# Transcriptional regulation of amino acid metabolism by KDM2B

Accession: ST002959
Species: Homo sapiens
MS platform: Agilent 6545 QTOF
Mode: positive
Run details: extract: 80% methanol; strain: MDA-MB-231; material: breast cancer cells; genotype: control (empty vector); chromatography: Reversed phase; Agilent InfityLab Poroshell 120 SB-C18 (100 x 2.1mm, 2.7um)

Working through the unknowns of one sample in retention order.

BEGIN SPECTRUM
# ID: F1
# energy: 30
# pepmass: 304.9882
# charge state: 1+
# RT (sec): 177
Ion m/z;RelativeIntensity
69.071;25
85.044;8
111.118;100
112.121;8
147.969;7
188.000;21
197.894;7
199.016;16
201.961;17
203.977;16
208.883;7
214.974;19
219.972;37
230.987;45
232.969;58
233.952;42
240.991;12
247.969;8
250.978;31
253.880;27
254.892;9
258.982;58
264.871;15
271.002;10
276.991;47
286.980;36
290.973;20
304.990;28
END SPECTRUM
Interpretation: Reads as inorganic or metal-containing ion. Estimated probability 0.65.

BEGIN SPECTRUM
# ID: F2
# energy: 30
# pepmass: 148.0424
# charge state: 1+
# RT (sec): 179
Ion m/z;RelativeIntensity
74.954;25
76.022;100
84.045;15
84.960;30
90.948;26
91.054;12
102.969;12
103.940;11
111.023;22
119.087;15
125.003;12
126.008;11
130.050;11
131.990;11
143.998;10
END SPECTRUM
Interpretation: Fragments: 84.045 C4H6NO+, 76.022 C2H6NS+. Best ion formula, uncertain: C5H10NO2S+. May be an in-source fragment. Some main peaks are unassigned, so the spectrum may be mixed.

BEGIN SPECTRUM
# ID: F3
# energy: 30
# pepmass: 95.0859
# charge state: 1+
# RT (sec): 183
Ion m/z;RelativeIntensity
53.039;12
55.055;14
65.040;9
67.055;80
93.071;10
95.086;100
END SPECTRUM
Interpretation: Precursor loses C2H4 to 67.055, C3H6 to 53.039.
